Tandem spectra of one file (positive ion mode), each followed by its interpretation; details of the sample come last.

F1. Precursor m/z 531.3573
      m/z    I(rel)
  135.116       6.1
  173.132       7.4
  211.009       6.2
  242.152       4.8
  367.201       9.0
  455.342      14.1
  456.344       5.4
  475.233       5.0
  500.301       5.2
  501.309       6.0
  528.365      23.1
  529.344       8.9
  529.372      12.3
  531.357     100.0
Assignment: By mass alone: 173.132 C13H17+. RT = 12.0 min

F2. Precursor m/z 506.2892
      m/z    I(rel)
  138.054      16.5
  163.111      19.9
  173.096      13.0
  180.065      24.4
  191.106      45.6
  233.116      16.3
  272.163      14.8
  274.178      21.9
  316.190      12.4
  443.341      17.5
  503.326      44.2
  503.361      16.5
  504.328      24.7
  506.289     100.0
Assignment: No confident match or formula. RT = 11.4 min

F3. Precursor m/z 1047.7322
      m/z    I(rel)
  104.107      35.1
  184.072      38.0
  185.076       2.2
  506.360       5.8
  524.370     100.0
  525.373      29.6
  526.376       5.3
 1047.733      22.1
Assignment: Composition C52H109N2O14P2+; not identified further. Much of the strong signal is not assigned to this ion. RT = 12.0 min

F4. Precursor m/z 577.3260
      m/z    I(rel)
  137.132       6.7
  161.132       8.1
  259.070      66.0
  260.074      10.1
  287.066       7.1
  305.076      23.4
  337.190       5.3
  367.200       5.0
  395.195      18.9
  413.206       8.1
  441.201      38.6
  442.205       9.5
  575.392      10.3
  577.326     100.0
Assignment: By mass alone: 161.132 C12H17+, 137.132 C10H17+. RT = 11.6 min

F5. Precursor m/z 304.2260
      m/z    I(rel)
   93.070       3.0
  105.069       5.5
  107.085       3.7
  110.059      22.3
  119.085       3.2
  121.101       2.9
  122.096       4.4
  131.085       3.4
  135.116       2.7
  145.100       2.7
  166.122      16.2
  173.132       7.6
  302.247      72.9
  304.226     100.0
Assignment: Composition C19H30NO2+; not identified further. RT = 11.8 min

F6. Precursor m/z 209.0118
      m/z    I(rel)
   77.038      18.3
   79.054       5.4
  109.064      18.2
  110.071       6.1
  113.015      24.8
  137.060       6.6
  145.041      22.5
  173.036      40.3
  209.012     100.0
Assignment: Precursor loses HCl to 173.036. By mass alone: 77.038 C6H5+. Formula candidates: C8H11Cl2O2+ (84% of fragment height). RT = 11.9 min

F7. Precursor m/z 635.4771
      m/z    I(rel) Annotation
  121.101       6.3
  137.132       2.7
  182.117       2.5
  185.132       3.0
  189.126       2.5
  203.142      16.3 C14H19O+
  204.146       2.5
  231.137      31.6 C15H19O2+
  232.140       5.1
  300.231      28.6 C20H30NO+
  301.235       6.2
  318.242     100.0 C20H32NO2+
  319.245      20.8
  320.249       2.4
Assignment: Best ion formula, uncertain: C40H63N2O4+. RT = 11.4 min

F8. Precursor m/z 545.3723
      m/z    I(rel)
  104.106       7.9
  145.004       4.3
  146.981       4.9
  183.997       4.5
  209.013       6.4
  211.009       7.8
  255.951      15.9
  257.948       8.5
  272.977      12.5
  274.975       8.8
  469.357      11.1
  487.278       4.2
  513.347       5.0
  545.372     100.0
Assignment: Precursor loses CH4O to 513.347. By mass alone: 104.106 C5H14NO+. Possible markers: 104.106 (choline). RT = 11.6 min

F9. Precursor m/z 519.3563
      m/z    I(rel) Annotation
  173.131       2.3 C13H17+
  240.174       1.5 C17H22N+
  307.216       7.6 C21H27N2+
  308.221       2.7
  351.206       1.7 C22H27N2O2+ loss of C11H20O
  443.341      35.7 C31H43N2+ loss of C2H4O3
  444.344      12.5
  445.348       1.9
  446.304      15.0 C30H40NO2+ loss of C3H7NO
  447.307       4.0
  487.331       6.5 C32H43N2O2+ loss of CH4O
  488.335       2.1
  517.341       5.7
  519.357     100.0 precursor
Assignment: Best ion formula, uncertain: C33H47N2O3+. RT = 11.5 min

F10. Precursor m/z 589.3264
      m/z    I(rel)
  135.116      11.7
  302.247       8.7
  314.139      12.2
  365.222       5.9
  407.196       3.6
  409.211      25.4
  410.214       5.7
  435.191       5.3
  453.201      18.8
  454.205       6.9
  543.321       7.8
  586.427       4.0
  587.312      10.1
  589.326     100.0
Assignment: Precursor loses CH2O2 to 543.321. Formula candidates: C35H45N2O6+ (83% of fragment height). The first would be C35H44N2O6 as [M+H]+. If C35H45N2O6+: peaks explained: 543.321 C34H43N2O4+, 453.201 C25H29N2O6+, 435.191 C25H27N2O5+, 409.211 C24H29N2O4+, 407.196 C24H27N2O4+, 365.222 C23H29N2O2+, 314.139 C18H20NO4+, 302.247 C20H32NO+. RT = 11.8 min

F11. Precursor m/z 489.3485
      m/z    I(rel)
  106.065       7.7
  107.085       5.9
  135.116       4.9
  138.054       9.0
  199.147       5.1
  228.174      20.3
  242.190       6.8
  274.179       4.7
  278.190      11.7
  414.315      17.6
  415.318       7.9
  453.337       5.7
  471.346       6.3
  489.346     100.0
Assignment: By mass alone: 107.085 C8H11+, 106.065 C7H8N+. RT = 11.7 min

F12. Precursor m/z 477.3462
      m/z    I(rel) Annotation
   80.049      19.4  C5H6N+
  135.117      17.5
  206.997       7.9
  216.174      52.2 C15H22N+
  230.152       7.7
  242.973      13.9
  298.215      10.7 C20H28NO+ loss of C11H17NO
  327.206       9.2 C20H27N2O2+ loss of C11H18
  443.292       8.1
  445.320      13.4 C30H41N2O+ loss of CH4O
  461.314      25.4 C30H41N2O2+ loss of CH4
  462.318       9.1
  475.332      11.3
  477.346     100.0 precursor
Assignment: Best ion formula, uncertain: C31H45N2O2+. RT = 11.6 min

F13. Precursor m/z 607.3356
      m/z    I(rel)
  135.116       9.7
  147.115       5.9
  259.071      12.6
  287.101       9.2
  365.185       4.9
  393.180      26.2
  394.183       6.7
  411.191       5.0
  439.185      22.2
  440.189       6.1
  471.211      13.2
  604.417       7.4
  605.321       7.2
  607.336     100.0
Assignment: Not annotated. RT = 11.7 min

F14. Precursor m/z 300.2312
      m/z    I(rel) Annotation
   93.070       6.4   C7H9+
  105.070       3.2 C8H9+ loss of C12H21NO
  119.085       4.0 C9H11+ loss of C11H19NO
  121.101       7.2
  124.075       3.6 C7H10NO+ loss of C13H20
  138.090       5.0
  150.091       4.9 C9H12NO+ loss of C11H18
  174.090       3.1 C11H12NO+ loss of C9H18
  180.137       6.6 C11H18NO+ loss of C9H12
  208.168       4.8
  230.153       6.3 C15H20NO+ loss of C5H10
  244.169      18.2 C16H22NO+ loss of C4H8
  245.172       3.1
  300.231     100.0 precursor
Assignment: C20H30NO+; most likely C20H29NO as [M+H]+. No structure assigned. RT = 11.4 min

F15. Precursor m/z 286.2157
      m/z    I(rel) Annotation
  105.069       5.0 C8H9+ loss of C11H19NO
  230.154       5.7 C15H20NO+ loss of C4H8
  256.168       5.9 C17H22NO+ loss of C2H6
  268.298       6.1
  286.216     100.0 precursor
Assignment: Best ion formula, uncertain: C19H28NO+. RT = 11.8 min

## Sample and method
Organism or sample type: Dysidea (sponge)
Setting: Solomon Islands
Material: frozen sponge tissue
Extract: dichloromethane-methanol (1:1)
Method: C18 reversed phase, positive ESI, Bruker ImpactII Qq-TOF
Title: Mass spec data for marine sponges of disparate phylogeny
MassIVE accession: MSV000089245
